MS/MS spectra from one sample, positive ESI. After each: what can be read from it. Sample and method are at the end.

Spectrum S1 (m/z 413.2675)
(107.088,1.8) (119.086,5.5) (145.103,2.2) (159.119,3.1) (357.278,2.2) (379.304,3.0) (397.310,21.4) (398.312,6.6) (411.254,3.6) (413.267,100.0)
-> Ion formula probably C24H38NaO4+. A better scan would help confirm this. tR 382 s.

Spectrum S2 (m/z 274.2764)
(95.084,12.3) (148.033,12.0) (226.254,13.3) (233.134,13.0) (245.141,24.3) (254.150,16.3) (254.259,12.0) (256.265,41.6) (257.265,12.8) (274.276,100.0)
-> Ion formula probably C16H36NO2+. tR 383 s.

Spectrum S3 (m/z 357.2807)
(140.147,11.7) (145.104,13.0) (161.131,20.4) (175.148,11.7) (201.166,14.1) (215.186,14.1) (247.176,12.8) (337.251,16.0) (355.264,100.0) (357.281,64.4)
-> Ion formula probably C24H37O2+. tR 384 s.

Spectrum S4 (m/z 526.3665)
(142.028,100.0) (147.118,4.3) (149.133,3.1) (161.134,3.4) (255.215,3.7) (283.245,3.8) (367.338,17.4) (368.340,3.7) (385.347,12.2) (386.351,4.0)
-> Ion formula probably C29H53NO5P+. A better scan would help confirm this. tR 386 s.
Peaks:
142.028: C2H9NO4P+
147.118: C11H15+
367.338: C27H43+ (loss of C2H10NO5P)
385.347: C27H45O+ (loss of C2H8NO4P)
Possible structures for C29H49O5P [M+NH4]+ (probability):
COP(=O)(O)C(=O)OC1CCC2(C)C(=CCC3C2CCC2(C)C(C(C)CCCC(C)C)CCC32)C1 0.13
other 0.87

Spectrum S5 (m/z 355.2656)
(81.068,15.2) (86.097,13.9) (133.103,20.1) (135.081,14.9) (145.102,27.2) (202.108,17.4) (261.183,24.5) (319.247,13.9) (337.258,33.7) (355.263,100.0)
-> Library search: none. Formula: undetermined. Precursor loses H2O to 337.258, 2 H2O to 319.247. Fragments with one fitting formula: 86.097 C5H12N+. tR 393 s.

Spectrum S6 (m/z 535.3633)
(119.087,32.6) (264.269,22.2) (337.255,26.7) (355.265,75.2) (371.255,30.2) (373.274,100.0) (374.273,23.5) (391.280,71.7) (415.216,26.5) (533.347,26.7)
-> Ion formula probably C31H51O7+. tR 393 s.

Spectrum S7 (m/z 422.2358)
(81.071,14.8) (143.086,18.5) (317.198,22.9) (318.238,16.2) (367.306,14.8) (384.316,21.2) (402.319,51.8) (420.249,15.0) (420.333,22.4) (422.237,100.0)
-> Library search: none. Formula: undetermined. tR 395 s.

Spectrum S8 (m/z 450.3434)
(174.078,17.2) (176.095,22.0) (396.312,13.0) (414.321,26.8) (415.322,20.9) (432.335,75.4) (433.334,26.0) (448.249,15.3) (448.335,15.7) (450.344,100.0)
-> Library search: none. Formula: undetermined. Precursor loses H2O to 432.335, 2 H2O to 414.321, 3 H2O to 396.312. tR 396 s.

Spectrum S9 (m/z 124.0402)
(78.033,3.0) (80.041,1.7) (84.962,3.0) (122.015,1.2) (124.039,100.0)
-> Likely Picolinic acid, O=C(O)c1ccccn1 (C6H5NO2, [M+H]+). tR 397 s.

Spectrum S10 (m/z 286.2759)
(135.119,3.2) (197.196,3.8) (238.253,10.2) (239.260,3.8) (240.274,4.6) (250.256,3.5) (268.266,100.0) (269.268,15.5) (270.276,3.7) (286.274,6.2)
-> Ion C17H36NO2+, likely [M+H]+ of C17H35NO2; structure open. A better scan would help confirm this. tR 397 s.
Peaks:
238.253: C16H32N+ (loss of CH4O2)
268.266: C17H34NO+ (loss of H2O)
286.274: precursor

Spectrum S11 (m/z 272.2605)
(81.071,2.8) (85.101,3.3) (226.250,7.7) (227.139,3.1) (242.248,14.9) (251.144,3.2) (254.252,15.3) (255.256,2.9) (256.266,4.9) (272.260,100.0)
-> Ion formula probably C16H34NO2+. tR 398 s.

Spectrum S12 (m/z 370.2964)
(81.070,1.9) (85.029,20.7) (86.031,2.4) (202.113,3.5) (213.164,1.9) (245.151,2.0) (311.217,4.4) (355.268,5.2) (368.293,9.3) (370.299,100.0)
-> Ion formula probably C21H40NO4+. tR 399 s.

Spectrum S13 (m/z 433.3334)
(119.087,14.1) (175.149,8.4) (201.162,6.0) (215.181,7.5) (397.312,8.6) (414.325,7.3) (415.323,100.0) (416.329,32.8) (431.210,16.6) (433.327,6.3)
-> Ion C27H45O4+, likely [M+H]+ of C27H44O4; structure open. tR 400 s.
Peaks:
119.087: C9H11+
175.149: C13H19+
215.181: C16H23+
397.312: C27H41O2+ (loss of 2 H2O)
415.323: C27H43O3+ (loss of H2O)

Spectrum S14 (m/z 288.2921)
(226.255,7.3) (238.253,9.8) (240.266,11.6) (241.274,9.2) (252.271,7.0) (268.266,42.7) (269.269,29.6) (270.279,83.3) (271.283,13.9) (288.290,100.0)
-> Ion formula probably C17H38NO2+. tR 404 s.

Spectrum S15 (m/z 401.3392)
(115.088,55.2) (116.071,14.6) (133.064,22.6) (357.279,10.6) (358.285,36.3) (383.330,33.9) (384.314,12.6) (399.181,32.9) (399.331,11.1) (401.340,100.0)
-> Ion formula probably C22H45N2O4+. tR 415 s.
Peaks:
115.088: C5H11N2O+
116.071: C5H10NO2+
357.279: C19H37N2O4+ (loss of C3H8)
383.330: C22H43N2O3+ (loss of H2O)
384.314: C22H42NO4+ (loss of NH3)
401.340: precursor

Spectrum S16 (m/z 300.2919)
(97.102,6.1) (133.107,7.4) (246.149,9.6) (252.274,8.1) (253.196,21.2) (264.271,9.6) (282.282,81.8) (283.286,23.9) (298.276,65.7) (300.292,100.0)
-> Ion C18H38NO2+, likely [M+H]+ of C18H37NO2; structure open. tR 415 s.

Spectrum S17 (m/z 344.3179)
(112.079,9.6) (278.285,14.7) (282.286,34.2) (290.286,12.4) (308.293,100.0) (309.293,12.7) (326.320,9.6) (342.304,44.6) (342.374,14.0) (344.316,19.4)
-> Ion formula probably C20H42NO3+. tR 416 s.

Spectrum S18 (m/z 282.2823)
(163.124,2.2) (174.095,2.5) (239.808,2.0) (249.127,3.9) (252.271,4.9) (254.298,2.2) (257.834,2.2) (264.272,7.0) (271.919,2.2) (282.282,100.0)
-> Ion formula probably C18H36NO+. tR 421 s.

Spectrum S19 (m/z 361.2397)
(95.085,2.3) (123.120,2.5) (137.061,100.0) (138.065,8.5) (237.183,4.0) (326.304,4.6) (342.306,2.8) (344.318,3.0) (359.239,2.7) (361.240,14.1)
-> Ion C22H33O4+, likely [M+H]+ of C22H32O4; structure open. A better scan would help confirm this. tR 423 s.
Peaks:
137.061: C8H9O2+
361.240: precursor

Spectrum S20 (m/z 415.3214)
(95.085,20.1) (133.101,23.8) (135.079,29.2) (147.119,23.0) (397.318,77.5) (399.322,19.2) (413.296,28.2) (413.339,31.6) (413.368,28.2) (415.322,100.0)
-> The ion is C27H43O3+. tR 423 s.

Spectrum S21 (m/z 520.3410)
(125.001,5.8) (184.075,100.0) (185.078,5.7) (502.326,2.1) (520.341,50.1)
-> A weak lead: LPC 18:2, C26H50NO7P, [M+H]+. tR 427 s.
Peaks:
125.001: C2H6O4P+
520.341: precursor

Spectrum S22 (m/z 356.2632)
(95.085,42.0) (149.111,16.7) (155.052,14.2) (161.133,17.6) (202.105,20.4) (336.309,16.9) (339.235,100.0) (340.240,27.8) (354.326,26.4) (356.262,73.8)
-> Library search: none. Formula candidates: C20H38NO2S+ (score 0.33, explains 58%); C23H34NO2+ (score 0.27, explains 67%). Precursor loses NH3 to 339.235. tR 430 s.

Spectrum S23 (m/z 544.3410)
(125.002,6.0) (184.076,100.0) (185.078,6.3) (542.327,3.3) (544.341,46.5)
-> A weak lead: LPC 20:4, C28H50NO7P, [M+H]+. tR 432 s.
Peaks:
125.002: C2H6O4P+
544.341: precursor

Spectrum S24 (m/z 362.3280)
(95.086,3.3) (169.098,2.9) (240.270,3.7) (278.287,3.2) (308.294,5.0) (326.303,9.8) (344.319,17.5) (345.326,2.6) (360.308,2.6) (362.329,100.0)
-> Ion formula probably C20H44NO4+. tR 434 s.
Peaks:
95.086: C7H11+
240.270: C16H34N+ (loss of C4H10O4)
278.287: C19H36N+ (loss of CH8O4)
308.294: C20H38NO+ (loss of 3 H2O)
344.319: C20H42NO3+ (loss of H2O)
362.329: precursor

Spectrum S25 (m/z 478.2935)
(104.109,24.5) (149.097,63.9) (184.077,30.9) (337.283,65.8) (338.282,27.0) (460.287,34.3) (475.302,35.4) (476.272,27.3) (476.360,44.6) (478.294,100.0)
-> The ion is C23H45NO7P+. A better scan would help confirm this. tR 434 s.
Peaks:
104.109: C5H14NO+
149.097: C10H13O+
184.077: C12H10NO+
338.282: C17H41NO3P+ (loss of C6H4O4)
460.287: C23H43NO6P+ (loss of H2O)
478.294: precursor

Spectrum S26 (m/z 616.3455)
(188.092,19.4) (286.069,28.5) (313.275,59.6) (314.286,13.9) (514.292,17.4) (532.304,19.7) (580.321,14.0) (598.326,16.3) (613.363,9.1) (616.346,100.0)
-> Ion C27H55NO12P+, likely [M+H]+ of C27H54NO12P; structure open. Likely class: Glycerophospholipids. A better scan would help confirm this. tR 436 s.
Peaks:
188.092: C8H14NO4+
313.275: C19H37O3+
314.286: C22H36N+
532.304: C26H47NO8P+ (loss of CH8O4)
616.346: precursor
Possible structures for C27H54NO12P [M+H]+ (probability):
CCCCCCCCCCCCCCCC(=O)OCC(O)COP(=O)(O)OCCNCC1(O)OCC(O)C(O)C1O 0.28
CCCCCCCCCCCCCCCC(=O)OC(CO)COP(=O)(O)OCCNCC1(O)OCC(O)C(O)C1O 0.09
other 0.63

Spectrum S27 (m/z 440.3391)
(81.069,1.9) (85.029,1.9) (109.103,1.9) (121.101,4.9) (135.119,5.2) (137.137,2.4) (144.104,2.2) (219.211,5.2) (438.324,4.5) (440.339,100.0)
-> Ion formula probably C25H46NO5+. tR 439 s.
Peaks:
81.069: C6H9+
85.029: C4H5O2+
109.103: C8H13+
121.101: C9H13+
135.119: C10H15+
144.104: C7H14NO2+
219.211: C16H27+
440.339: precursor

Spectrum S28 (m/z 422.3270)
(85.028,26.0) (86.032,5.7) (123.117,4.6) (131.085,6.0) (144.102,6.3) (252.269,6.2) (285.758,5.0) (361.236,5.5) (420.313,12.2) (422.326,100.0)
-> Ion formula probably C25H44NO4+. A better scan would help confirm this. tR 440 s.

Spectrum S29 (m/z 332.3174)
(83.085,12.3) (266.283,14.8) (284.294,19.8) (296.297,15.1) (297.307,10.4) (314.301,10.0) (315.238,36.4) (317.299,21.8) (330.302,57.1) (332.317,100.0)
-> Ion formula probably C19H42NO3+. tR 441 s.

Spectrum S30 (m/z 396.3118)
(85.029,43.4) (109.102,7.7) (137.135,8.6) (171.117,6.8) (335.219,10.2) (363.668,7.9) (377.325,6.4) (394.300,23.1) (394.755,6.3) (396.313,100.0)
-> Ion formula probably C23H42NO4+. tR 441 s.
Peaks:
85.029: C4H5O2+
109.102: C8H13+
137.135: C10H17+
171.117: C13H15+
396.313: precursor

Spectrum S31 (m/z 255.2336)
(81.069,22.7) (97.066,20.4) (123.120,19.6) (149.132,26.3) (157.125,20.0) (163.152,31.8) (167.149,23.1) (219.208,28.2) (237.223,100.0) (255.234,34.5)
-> The ion is C16H31O2+. tR 445 s.

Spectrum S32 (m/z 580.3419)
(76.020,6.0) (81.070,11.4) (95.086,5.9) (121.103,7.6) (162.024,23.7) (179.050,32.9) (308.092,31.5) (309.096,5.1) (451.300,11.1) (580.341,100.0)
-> [M+H]+ of C30H49N3O6S; a weak lead is CC(C)=CCCC(C)=CCCC(C)=CCCC(C)=CCSCC(NC(=O)CCC(N)C(=O)O)C(=O)NCC(=O)O or something close to it. tR 446 s.
Peaks:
81.070: C6H9+
95.086: C7H11+
121.103: C9H13+
162.024: C5H8NO3S+
580.341: precursor
Possible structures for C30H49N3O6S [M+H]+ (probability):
CC(C)=CCCC(C)=CCCC(C)=CCCC(C)=CCSCC(NC(=O)CCC(N)C(=O)O)C(=O)NCC(=O)O 0.63
CC(C)=CCCC(C)=CCCC(C)=CCCC(C)=CCNC(CCC(=O)NC(CS)C(=O)NCC(=O)O)C(=O)O 0.09
other 0.28

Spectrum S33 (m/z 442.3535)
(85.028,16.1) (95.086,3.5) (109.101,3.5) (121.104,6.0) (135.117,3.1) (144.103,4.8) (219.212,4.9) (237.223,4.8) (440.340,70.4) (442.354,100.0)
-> Ion formula probably C25H48NO5+. tR 446 s.

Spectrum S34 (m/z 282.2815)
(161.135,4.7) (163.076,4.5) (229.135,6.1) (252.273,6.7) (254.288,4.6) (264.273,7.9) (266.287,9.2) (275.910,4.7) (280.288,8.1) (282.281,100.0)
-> Ion formula probably C18H36NO+. tR 450 s.

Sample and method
Organism or sample type: Mus musculus
Mass spectrometer: maXis
Preparation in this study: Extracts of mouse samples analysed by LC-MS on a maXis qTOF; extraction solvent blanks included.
Genotype: Cd8a knockout
Model: MUP-uPA
Title: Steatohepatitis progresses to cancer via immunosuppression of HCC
Tags: HCC, NAFLD, NASH
MassIVE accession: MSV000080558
